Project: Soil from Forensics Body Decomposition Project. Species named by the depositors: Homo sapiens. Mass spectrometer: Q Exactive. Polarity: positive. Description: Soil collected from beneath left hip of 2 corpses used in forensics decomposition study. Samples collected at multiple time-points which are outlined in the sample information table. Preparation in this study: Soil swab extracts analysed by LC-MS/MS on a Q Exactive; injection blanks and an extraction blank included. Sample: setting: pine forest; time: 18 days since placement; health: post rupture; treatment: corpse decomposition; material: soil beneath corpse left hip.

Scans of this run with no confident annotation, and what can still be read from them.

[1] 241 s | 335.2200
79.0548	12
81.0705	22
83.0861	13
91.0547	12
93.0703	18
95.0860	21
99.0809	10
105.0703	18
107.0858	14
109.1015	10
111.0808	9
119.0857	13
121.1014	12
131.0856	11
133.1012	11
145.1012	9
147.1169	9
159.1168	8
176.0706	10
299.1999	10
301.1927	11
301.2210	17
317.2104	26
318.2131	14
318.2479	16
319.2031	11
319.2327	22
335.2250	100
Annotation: Precursor loses H2O to 317.2104, 2 H2O to 299.1999. Low-mass fragments fit 159.1168 C12H15+, 147.1169 C11H15+, 145.1012 C11H13+, 131.0856 C10H11+, 119.0857 C9H11+, 111.0808 C7H11O+, 109.1015 C8H13+, 107.0858 C8H11+, 105.0703 C8H9+, 99.0809 C6H11O+, 95.0860 C7H11+, 93.0703 C7H9+, 91.0547 C7H7+, 83.0861 C6H11+, 81.0705 C6H9+, 79.0548 C6H7+.

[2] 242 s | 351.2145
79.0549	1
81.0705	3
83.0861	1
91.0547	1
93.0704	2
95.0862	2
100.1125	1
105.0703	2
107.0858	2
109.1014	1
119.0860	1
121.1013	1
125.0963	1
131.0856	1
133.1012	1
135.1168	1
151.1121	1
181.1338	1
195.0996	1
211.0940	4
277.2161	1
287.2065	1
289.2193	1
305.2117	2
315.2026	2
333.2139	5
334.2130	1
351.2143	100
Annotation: Best ion formula, uncertain: C18H32NaO5+. This ion alone may not settle the call.
Peak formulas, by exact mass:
  79.0549 C6H7+
  81.0705 C6H9+
  83.0861 C6H11+
  91.0547 C7H7+
  93.0704 C7H9+
  95.0862 C7H11+
  105.0703 C8H9+
  107.0858 C8H11+
  109.1014 C8H13+
  119.0860 C9H11+
  131.0856 C10H11+
  151.1121 C10H15O+
  195.0996 C9H16NaO3+
  211.0940 C9H16NaO4+
  277.2161 C18H29O2+
  351.2143 C18H32NaO5+ (precursor)

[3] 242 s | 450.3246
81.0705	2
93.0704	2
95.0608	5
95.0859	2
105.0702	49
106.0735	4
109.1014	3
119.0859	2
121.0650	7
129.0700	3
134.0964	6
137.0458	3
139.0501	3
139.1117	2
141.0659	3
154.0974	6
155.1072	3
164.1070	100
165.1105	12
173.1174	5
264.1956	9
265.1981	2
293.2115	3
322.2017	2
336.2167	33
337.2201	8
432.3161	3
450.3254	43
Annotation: Low-mass fragments fit 173.1174 C9H17O3+, 154.0974 C7H12N3O+, 134.0964 C9H12N+, 121.0650 C8H9O+, 105.0702 C8H9+.

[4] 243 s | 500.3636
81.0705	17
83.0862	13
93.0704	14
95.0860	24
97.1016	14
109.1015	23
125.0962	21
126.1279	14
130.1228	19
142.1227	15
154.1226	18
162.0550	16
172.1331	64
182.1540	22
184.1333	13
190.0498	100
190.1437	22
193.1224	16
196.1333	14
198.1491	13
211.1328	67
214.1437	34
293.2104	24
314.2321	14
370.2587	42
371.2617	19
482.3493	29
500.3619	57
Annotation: Low-mass fragments fit 142.1227 C8H16NO+, 130.1228 C7H16NO+, 126.1279 C8H16N+, 109.1015 C8H13+, 97.1016 C7H13+, 95.0860 C7H11+, 93.0704 C7H9+, 83.0862 C6H11+, 81.0705 C6H9+.

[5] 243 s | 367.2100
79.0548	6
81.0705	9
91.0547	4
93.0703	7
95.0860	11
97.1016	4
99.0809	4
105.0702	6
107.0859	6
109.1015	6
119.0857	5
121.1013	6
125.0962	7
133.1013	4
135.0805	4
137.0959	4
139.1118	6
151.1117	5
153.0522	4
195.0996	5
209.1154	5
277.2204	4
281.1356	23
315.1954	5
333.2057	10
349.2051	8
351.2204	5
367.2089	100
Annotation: Ion C18H32NaO6+, likely [M+Na]+ of C18H32O6; structure open. A better scan would help confirm this.
Peak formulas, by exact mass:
  79.0548 C6H7+
  81.0705 C6H9+
  91.0547 C7H7+
  93.0703 C7H9+
  95.0860 C7H11+
  97.1016 C7H13+
  99.0809 C6H11O+
  105.0702 C8H9+
  107.0859 C8H11+
  109.1015 C8H13+
  119.0857 C9H11+
  135.0805 C9H11O+
  137.0959 C9H13O+
  139.1118 C9H15O+
  151.1117 C10H15O+
  153.0522 C6H10NaO3+
  195.0996 C9H16NaO3+
  209.1154 C10H18NaO3+
  281.1356 C13H22NaO5+
  367.2089 C18H32NaO6+ (precursor)

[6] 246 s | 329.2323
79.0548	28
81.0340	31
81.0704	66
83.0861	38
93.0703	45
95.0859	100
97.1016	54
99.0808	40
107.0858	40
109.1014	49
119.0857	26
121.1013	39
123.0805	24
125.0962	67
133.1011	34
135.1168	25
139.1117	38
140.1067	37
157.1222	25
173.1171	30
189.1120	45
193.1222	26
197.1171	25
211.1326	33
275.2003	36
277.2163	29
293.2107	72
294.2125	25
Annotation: Ion C18H33O5+, likely [M+H]+ of C18H32O5; structure open. A better scan would help confirm this.
Peak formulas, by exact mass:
  79.0548 C6H7+
  81.0340 C5H5O+
  81.0704 C6H9+
  83.0861 C6H11+
  93.0703 C7H9+
  95.0859 C7H11+
  97.1016 C7H13+
  99.0808 C6H11O+
  107.0858 C8H11+
  109.1014 C8H13+
  119.0857 C9H11+
  123.0805 C8H11O+
  139.1117 C9H15O+
  157.1222 C9H17O2+
  173.1171 C9H17O3+
  189.1120 C9H17O4+
  197.1171 C11H17O3+
  211.1326 C12H19O3+
  275.2003 C18H27O2+
  293.2107 C18H29O3+

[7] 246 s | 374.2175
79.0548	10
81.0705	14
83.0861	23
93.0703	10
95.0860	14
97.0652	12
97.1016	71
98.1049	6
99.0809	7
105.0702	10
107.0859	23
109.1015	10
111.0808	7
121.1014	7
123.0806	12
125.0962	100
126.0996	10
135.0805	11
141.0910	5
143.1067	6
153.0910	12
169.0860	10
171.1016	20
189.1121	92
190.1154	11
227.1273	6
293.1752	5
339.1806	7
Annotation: Ion C18H32NO7+, likely [M+NH4]+ of C18H28O7; structure open.
Peak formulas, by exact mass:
  79.0548 C6H7+
  81.0705 C6H9+
  83.0861 C6H11+
  93.0703 C7H9+
  95.0860 C7H11+
  97.0652 C6H9O+
  97.1016 C7H13+
  99.0809 C6H11O+
  105.0702 C8H9+
  107.0859 C8H11+
  109.1015 C8H13+
  111.0808 C7H11O+
  123.0806 C8H11O+
  135.0805 C9H11O+
  141.0910 C8H13O2+
  143.1067 C8H15O2+
  153.0910 C9H13O2+
  169.0860 C9H13O3+
  171.1016 C9H15O3+
  189.1121 C9H17O4+
  227.1273 C12H19O4+
  293.1752 C17H25O4+
  339.1806 C18H27O6+

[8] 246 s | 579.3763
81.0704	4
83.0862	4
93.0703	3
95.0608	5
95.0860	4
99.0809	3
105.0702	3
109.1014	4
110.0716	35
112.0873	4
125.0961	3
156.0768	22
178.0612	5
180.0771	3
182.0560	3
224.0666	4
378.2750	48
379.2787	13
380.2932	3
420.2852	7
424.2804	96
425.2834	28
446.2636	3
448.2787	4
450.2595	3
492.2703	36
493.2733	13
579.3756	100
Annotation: Low-mass fragments fit 156.0768 C6H10N3O2+, 110.0716 C5H8N3+, 95.0608 C5H7N2+.

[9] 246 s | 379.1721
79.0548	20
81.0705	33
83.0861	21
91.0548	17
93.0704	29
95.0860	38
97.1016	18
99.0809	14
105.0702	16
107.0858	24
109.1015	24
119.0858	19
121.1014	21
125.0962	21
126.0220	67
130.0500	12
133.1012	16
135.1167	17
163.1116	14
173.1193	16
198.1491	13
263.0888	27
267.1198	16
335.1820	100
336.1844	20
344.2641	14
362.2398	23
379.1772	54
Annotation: Precursor loses CO2 to 335.1820. Low-mass fragments fit 130.0500 C5H8NO3+, 119.0858 C9H11+, 109.1015 C8H13+, 107.0858 C8H11+, 105.0702 C8H9+, 99.0809 C6H11O+, 97.1016 C7H13+, 95.0860 C7H11+, 93.0704 C7H9+, 91.0548 C7H7+, 83.0861 C6H11+, 81.0705 C6H9+, 79.0548 C6H7+.

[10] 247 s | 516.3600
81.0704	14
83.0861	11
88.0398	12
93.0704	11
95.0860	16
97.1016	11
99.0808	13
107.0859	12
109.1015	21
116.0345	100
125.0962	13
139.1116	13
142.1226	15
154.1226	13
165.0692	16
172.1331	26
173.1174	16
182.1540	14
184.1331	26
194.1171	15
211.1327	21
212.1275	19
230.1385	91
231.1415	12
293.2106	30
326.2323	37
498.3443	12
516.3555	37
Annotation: Low-mass fragments fit 173.1174 C9H17O3+, 116.0345 C4H6NO3+, 109.1015 C8H13+, 107.0859 C8H11+, 99.0808 C6H11O+, 97.1016 C7H13+, 95.0860 C7H11+, 93.0704 C7H9+, 88.0398 C3H6NO2+, 83.0861 C6H11+, 81.0704 C6H9+.

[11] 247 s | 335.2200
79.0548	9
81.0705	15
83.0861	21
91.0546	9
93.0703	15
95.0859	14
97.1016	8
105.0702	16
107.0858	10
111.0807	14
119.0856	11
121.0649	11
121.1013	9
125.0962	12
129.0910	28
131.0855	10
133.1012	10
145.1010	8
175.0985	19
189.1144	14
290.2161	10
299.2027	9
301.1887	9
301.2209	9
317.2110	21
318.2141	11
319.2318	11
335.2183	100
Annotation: Precursor loses H2O to 317.2110. Low-mass fragments fit 145.1010 C11H13+, 131.0855 C10H11+, 129.0910 C7H13O2+, 121.0649 C8H9O+, 119.0856 C9H11+, 111.0807 C7H11O+, 107.0858 C8H11+, 105.0702 C8H9+, 97.1016 C7H13+, 95.0859 C7H11+, 93.0703 C7H9+, 91.0546 C7H7+, 83.0861 C6H11+, 81.0705 C6H9+, 79.0548 C6H7+. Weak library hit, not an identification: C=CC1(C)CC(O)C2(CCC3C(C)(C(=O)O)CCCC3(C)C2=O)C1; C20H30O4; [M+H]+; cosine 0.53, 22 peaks. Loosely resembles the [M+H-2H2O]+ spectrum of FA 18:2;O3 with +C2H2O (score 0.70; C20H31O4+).

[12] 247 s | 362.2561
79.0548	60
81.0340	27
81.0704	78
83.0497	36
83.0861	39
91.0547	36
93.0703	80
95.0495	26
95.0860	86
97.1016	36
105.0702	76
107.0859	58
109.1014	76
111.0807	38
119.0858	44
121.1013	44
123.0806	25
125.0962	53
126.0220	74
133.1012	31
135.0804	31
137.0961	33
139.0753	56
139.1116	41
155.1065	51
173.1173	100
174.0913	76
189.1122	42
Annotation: Low-mass fragments fit 137.0961 C9H13O+, 135.0804 C9H11O+, 123.0806 C8H11O+, 119.0858 C9H11+, 111.0807 C7H11O+, 109.1014 C8H13+, 107.0859 C8H11+, 105.0702 C8H9+, 97.1016 C7H13+, 95.0860 C7H11+, 95.0495 C6H7O+, 93.0703 C7H9+, 91.0547 C7H7+, 83.0861 C6H11+, 83.0497 C5H7O+, 81.0704 C6H9+, 81.0340 C5H5O+, 79.0548 C6H7+.

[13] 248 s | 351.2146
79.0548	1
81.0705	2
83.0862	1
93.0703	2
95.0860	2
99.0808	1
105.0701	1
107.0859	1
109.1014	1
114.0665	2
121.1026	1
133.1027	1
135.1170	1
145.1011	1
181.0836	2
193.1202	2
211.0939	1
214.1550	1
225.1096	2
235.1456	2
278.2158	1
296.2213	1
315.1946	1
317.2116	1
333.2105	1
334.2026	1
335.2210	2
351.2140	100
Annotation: Ion C18H32NaO5+, likely [M+Na]+ of C18H32O5; structure open. This ion alone may not settle the call.
Peak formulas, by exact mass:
  79.0548 C6H7+
  81.0705 C6H9+
  83.0862 C6H11+
  93.0703 C7H9+
  95.0860 C7H11+
  99.0808 C6H11O+
  105.0701 C8H9+
  107.0859 C8H11+
  109.1014 C8H13+
  145.1011 C11H13+
  181.0836 C8H14NaO3+
  193.1202 C10H18NaO2+
  211.0939 C9H16NaO4+
  225.1096 C10H18NaO4+
  351.2140 C18H32NaO5+ (precursor)

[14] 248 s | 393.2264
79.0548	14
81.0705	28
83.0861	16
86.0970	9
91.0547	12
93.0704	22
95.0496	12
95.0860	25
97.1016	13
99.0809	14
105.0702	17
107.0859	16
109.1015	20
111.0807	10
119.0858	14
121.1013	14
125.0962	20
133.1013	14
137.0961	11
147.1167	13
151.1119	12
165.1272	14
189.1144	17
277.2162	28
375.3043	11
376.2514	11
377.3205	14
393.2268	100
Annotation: Low-mass fragments fit 151.1119 C10H15O+, 147.1167 C11H15+, 137.0961 C9H13O+, 119.0858 C9H11+, 111.0807 C7H11O+, 109.1015 C8H13+, 107.0859 C8H11+, 105.0702 C8H9+, 99.0809 C6H11O+, 97.1016 C7H13+, 95.0860 C7H11+, 95.0496 C6H7O+, 93.0704 C7H9+, 91.0547 C7H7+, 86.0970 C5H12N+, 83.0861 C6H11+, 81.0705 C6H9+, 79.0548 C6H7+.

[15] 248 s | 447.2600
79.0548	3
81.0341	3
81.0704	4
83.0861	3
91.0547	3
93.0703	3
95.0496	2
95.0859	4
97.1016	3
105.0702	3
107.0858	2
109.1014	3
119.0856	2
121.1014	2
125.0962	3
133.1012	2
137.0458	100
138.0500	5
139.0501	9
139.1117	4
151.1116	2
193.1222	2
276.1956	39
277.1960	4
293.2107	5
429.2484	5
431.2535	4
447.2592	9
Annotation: Tentative formulas, best first: C23H35N4O5+, score 0.52; C23H43O4S2+, score 0.35. If right, neutral C23H34N4O5, [M+H]+. Assuming C23H35N4O5+: fragments: 276.1956 C17H26NO2+, 137.0458 C5H5N4O+.

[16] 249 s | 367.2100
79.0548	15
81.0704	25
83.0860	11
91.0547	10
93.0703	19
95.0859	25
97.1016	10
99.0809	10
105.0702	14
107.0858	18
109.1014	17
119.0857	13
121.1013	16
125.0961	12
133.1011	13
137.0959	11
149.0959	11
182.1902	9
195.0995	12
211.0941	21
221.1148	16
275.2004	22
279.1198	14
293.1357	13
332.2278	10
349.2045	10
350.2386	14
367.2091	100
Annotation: Best ion formula, uncertain: C18H32NaO6+. A better scan would help confirm this.
Peak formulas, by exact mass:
  79.0548 C6H7+
  81.0704 C6H9+
  83.0860 C6H11+
  91.0547 C7H7+
  93.0703 C7H9+
  95.0859 C7H11+
  97.1016 C7H13+
  99.0809 C6H11O+
  105.0702 C8H9+
  107.0858 C8H11+
  109.1014 C8H13+
  119.0857 C9H11+
  137.0959 C9H13O+
  149.0959 C10H13O+
  195.0995 C9H16NaO3+
  211.0941 C9H16NaO4+
  221.1148 C11H18NaO3+
  275.2004 C18H27O2+
  279.1198 C13H20NaO5+
  293.1357 C14H22NaO5+
  367.2091 C18H32NaO6+ (precursor)

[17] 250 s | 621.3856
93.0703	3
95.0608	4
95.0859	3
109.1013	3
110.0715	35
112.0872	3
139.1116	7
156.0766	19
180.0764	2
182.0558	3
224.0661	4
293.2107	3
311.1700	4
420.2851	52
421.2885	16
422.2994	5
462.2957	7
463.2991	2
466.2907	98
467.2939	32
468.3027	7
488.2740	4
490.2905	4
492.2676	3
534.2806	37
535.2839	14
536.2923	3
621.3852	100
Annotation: Low-mass fragments fit 156.0766 C6H10N3O2+, 110.0715 C5H8N3+.

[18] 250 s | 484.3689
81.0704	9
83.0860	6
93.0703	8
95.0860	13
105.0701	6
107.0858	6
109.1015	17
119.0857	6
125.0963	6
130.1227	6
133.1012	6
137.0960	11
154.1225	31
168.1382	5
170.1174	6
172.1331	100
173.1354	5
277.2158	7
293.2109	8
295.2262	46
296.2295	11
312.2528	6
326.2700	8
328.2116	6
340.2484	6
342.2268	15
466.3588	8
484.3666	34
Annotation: Low-mass fragments fit 130.1227 C7H16NO+, 119.0857 C9H11+, 109.1015 C8H13+, 107.0858 C8H11+, 105.0701 C8H9+, 95.0860 C7H11+, 93.0703 C7H9+, 83.0860 C6H11+, 81.0704 C6H9+.

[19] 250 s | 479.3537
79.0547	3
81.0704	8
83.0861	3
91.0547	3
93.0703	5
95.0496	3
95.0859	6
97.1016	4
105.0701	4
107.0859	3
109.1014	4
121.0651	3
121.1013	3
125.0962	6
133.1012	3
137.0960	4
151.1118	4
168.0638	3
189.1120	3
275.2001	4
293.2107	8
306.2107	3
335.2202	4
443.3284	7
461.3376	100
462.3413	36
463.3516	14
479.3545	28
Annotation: Low-mass fragments fit 95.0859 C7H11+, 81.0704 C6H9+.
